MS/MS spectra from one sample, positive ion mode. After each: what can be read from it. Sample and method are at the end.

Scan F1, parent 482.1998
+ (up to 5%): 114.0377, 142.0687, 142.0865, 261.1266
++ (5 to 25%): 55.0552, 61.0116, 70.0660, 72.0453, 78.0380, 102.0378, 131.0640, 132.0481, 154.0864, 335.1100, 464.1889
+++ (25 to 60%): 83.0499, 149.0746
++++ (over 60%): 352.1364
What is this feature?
Ion C19H36N3O7S2+, likely [M+H]+ of C19H35N3O7S2; structure open. Class: Carboxylic acids and derivatives. (p = 0.85). CE 27.5.
Fragment ions: 464.1889: C19H34N3O6S2+ (H2O lost); 352.1364: C13H26N3O4S2+; 335.1100: C13H23N2O4S2+; 154.0864: C8H12NO2+; 149.0746: C5H13N2OS+; 142.0687: C7H12NS+; 132.0481: C5H10NOS+; 131.0640: C5H11N2S+; 102.0378: C4H8NS+; 83.0499: C5H7O+; 78.0380: C2H8NS+; 72.0453: C3H6NO+; 70.0660: C4H8N+; 61.0116: C2H5S+; 55.0552: C4H7+

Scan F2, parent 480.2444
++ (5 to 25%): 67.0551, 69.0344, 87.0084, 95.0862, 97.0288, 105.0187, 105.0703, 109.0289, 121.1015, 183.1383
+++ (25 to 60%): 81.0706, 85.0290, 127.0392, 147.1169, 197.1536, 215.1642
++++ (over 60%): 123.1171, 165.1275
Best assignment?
Tentative composition C21H38NO11+. (p = 0.87). CE 27.5.
Fragment ions: 215.1642: C12H23O3+; 197.1536: C12H21O2+; 183.1383: C11H19O2+; 165.1275: C11H17O+; 147.1169: C11H15+; 127.0392: C6H7O3+; 123.1171: C9H15+; 121.1015: C9H13+; 109.0289: C6H5O2+; 105.0703: C8H9+; 105.0187: C3H5O4+; 97.0288: C5H5O2+; 95.0862: C7H11+; 87.0084: C3H3O3+; 85.0290: C4H5O2+; 81.0706: C6H9+; 69.0344: C4H5O+; 67.0551: C5H7+

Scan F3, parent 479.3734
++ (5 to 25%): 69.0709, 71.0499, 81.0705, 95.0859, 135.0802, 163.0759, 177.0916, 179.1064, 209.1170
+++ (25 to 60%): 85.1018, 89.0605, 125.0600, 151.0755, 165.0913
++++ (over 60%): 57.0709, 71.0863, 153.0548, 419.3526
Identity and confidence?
Tentative composition C29H51O5+. (p = 0.78). CE 27.5.
Fragment ions: 419.3526: C27H47O3+ (C2H4O2 lost); 209.1170: C12H17O3+; 179.1064: C11H15O2+; 177.0916: C11H13O2+; 165.0913: C10H13O2+; 163.0759: C10H11O2+; 153.0548: C8H9O3+; 151.0755: C9H11O2+; 135.0802: C9H11O+; 125.0600: C7H9O2+; 95.0859: C7H11+; 85.1018: C6H13+; 81.0705: C6H9+; 71.0863: C5H11+; 71.0499: C4H7O+; 69.0709: C5H9+; 57.0709: C4H9+

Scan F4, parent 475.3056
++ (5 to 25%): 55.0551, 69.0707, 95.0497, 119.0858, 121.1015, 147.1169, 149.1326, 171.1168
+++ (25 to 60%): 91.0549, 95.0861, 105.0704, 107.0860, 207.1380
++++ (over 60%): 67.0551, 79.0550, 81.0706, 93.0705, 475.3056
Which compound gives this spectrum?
Tentative composition C28H43O6+. (p = 0.59). CE 27.5.
Fragment ions: 475.3056: C28H43O6+ precursor; 207.1380: C13H19O2+; 171.1168: C13H15+; 149.1326: C11H17+; 147.1169: C11H15+; 121.1015: C9H13+; 119.0858: C9H11+; 107.0860: C8H11+; 105.0704: C8H9+; 95.0861: C7H11+; 95.0497: C6H7O+; 93.0705: C7H9+; 91.0549: C7H7+; 81.0706: C6H9+; 79.0550: C6H7+; 69.0707: C5H9+; 67.0551: C5H7+; 55.0551: C4H7+

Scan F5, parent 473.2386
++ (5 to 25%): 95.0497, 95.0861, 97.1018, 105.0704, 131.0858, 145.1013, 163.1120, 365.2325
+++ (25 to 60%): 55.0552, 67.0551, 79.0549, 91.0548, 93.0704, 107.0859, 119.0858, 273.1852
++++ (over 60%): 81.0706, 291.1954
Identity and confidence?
Tentative composition C23H37O10+. (p = 0.78). CE 27.5.
Fragment ions: 365.2325: C21H33O5+; 291.1954: C18H27O3+; 273.1852: C18H25O2+; 163.1120: C11H15O+; 145.1013: C11H13+; 131.0858: C10H11+; 119.0858: C9H11+; 107.0859: C8H11+; 105.0704: C8H9+; 97.1018: C7H13+; 95.0861: C7H11+; 95.0497: C6H7O+; 93.0704: C7H9+; 91.0548: C7H7+; 81.0706: C6H9+; 79.0549: C6H7+; 67.0551: C5H7+; 55.0552: C4H7+

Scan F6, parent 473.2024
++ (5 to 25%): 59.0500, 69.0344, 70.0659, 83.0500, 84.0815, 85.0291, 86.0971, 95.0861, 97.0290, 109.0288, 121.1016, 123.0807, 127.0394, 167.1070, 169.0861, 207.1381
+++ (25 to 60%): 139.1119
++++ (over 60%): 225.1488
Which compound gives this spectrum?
Tentative composition C22H33O11+. (p = 0.81). CE 27.5.
Fragment ions: 225.1488: C13H21O3+; 207.1381: C13H19O2+; 169.0861: C9H13O3+; 167.1070: C10H15O2+; 139.1119: C9H15O+; 127.0394: C6H7O3+; 123.0807: C8H11O+; 121.1016: C9H13+; 109.0288: C6H5O2+; 97.0290: C5H5O2+; 95.0861: C7H11+; 85.0291: C4H5O2+; 83.0500: C5H7O+; 69.0344: C4H5O+; 59.0500: C3H7O+

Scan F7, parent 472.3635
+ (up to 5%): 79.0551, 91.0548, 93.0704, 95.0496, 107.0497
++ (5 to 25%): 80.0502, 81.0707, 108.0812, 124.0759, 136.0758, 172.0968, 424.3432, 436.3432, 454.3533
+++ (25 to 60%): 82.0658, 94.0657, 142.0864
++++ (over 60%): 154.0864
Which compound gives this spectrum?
Tentatively the lipid Cer 26:2;O5 (C26H49NO6, [M+H]+). (p = 0.57). CE 27.5.
Fragment ions: 454.3533: C26H48NO5+ (H2O lost); 436.3432: C26H46NO4+ (2 H2O lost); 424.3432: C25H46NO4+ (CH4O2 lost); 172.0968: C8H14NO3+; 154.0864: C8H12NO2+; 142.0864: C7H12NO2+; 136.0758: C8H10NO+; 124.0759: C7H10NO+; 108.0812: C7H10N+; 95.0496: C6H7O+; 94.0657: C6H8N+; 91.0548: C7H7+; 82.0658: C5H8N+; 81.0707: C6H9+; 80.0502: C5H6N+; 79.0551: C6H7+

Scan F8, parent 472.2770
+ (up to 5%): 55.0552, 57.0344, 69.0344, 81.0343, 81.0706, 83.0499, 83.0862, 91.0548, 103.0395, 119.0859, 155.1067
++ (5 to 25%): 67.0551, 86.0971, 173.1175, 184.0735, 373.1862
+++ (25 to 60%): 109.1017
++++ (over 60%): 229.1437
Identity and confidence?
Tentative composition C20H42NO11+. (p = 0.55). CE 27.5.
Fragment ions: 373.1862: C18H29O8+ (C2H13NO3 lost); 229.1437: C12H21O4+; 173.1175: C9H17O3+; 155.1067: C9H15O2+; 109.1017: C8H13+; 67.0551: C5H7+; 57.0344: C3H5O+

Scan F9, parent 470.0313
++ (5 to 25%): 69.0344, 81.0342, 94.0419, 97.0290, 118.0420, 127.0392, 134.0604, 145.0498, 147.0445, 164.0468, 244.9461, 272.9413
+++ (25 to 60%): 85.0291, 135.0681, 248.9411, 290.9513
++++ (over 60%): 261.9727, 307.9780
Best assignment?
Precursor loses C6H10O5 to 307.9780. Small ions: 145.0498 C6H9O4+, 127.0392 C6H7O3+, 97.0290 C5H5O2+, 85.0291 C4H5O2+, 81.0342 C5H5O+. CE 27.5.

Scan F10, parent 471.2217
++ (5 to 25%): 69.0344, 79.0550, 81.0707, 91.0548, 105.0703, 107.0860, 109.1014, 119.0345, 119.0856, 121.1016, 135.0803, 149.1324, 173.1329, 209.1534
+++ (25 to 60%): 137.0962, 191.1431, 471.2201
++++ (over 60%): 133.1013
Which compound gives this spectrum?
Ranked ion formulas (unconfirmed): C23H35O10+ (86% of fragment height). Small ions: 173.1329 C13H17+, 149.1324 C11H17+, 137.0962 C9H13O+, 135.0803 C9H11O+, 133.1013 C10H13+, 121.1016 C9H13+, 119.0856 C9H11+, 119.0345 C4H7O4+, 109.1014 C8H13+, 107.0860 C8H11+, 105.0703 C8H9+, 91.0548 C7H7+. CE 27.5.

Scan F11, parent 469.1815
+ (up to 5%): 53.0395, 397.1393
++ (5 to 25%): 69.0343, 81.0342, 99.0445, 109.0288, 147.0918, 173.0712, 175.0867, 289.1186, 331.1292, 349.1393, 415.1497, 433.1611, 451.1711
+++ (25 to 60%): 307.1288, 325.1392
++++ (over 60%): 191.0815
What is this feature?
Tentative composition C21H29N2O10+. (p = 0.85). CE 27.5.
Fragment ions: 451.1711: C21H27N2O9+ (H2O lost); 433.1611: C21H25N2O8+ (2 H2O lost); 415.1497: C21H23N2O7+ (3 H2O lost); 397.1393: C21H21N2O6+ (H8O4 lost); 349.1393: C17H21N2O6+; 331.1292: C17H19N2O5+; 325.1392: C15H21N2O6+; 307.1288: C15H19N2O5+; 289.1186: C15H17N2O4+; 191.0815: C10H11N2O2+; 175.0867: C10H11N2O+; 173.0712: C10H9N2O+; 147.0918: C9H11N2+; 109.0288: C6H5O2+; 99.0445: C5H7O2+; 81.0342: C5H5O+; 69.0343: C4H5O+; 53.0395: C4H5+

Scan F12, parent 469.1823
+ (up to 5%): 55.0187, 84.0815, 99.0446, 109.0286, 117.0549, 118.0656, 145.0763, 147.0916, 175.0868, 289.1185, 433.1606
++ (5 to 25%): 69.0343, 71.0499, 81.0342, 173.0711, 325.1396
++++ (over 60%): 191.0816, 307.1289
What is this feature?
Ranked ion formulas (unconfirmed): C21H29N2O10+ (85% of fragment height). Precursor loses C6H10O5 to 307.1289. Small ions: 81.0342 C5H5O+. CE 27.5.

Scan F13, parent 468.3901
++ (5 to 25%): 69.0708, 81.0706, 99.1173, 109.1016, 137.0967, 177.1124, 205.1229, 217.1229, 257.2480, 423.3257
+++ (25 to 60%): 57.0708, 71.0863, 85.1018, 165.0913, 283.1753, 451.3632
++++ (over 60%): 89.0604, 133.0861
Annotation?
Tentatively Hexaethylene glycol monododecyl ether, CCCCCCCCCCCCOCCOCCOCCOCCOCCOCCO or a related isomer (C24H50O7, [M+NH4]+). Class: Organooxygen compounds. (p = 0.55). CE 27.5.
Fragment ions: 451.3632: C24H51O7+ (NH3 lost); 283.1753: C12H27O7+; 257.2480: C16H33O2+; 205.1229: C13H17O2+; 165.0913: C10H13O2+; 137.0967: C9H13O+; 109.1016: C8H13+; 99.1173: C7H15+; 85.1018: C6H13+; 81.0706: C6H9+; 71.0863: C5H11+; 69.0708: C5H9+; 57.0708: C4H9+
Possible structures for C24H50O7 [M+NH4]+ (probability): Hexaethylene glycol monododecyl ether, CCCCCCCCCCCCOCCOCCOCCOCCOCCOCCO, p=55%; something else, p=45%

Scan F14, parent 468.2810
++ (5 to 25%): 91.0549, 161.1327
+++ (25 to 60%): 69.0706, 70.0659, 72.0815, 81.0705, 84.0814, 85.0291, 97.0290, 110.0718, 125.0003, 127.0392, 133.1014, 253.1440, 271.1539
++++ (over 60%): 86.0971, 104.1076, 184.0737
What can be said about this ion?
Small ions: 161.1327 C12H17+, 133.1014 C10H13+, 127.0392 C6H7O3+, 110.0718 C5H8N3+, 104.1076 C5H14NO+, 97.0290 C5H5O2+, 91.0549 C7H7+, 86.0971 C5H12N+, 85.0291 C4H5O2+, 84.0814 C5H10N+, 81.0705 C6H9+. Possible markers: 110.0718 (histidine immonium), 104.1076 (choline), 91.0549 (benzyl or tropylium). CE 27.5.

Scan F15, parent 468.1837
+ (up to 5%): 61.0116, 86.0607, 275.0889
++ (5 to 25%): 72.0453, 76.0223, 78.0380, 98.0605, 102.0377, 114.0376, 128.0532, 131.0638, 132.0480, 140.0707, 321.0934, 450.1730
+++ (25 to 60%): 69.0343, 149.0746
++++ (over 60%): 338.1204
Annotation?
Ion C18H34N3O7S2+, likely [M+H]+ of C18H33N3O7S2; structure open. Class: Carboxylic acids and derivatives. (p = 0.75). CE 27.5.
Fragment ions: 450.1730: C18H32N3O6S2+ (H2O lost); 338.1204: C12H24N3O4S2+; 321.0934: C12H21N2O4S2+; 149.0746: C5H13N2OS+; 140.0707: C7H10NO2+; 132.0480: C5H10NOS+; 131.0638: C5H11N2S+; 128.0532: C6H10NS+; 114.0376: C5H8NS+; 102.0377: C4H8NS+; 98.0605: C5H8NO+; 86.0607: C4H8NO+; 78.0380: C2H8NS+; 76.0223: C2H6NS+; 72.0453: C3H6NO+; 69.0343: C4H5O+; 61.0116: C2H5S+

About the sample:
Source given for the study: Begonia cucullata
Mass spectrometer: Q Exactive
Title: Reference metabolome of Begonia cucullata, several tissues, redundant spectra removed
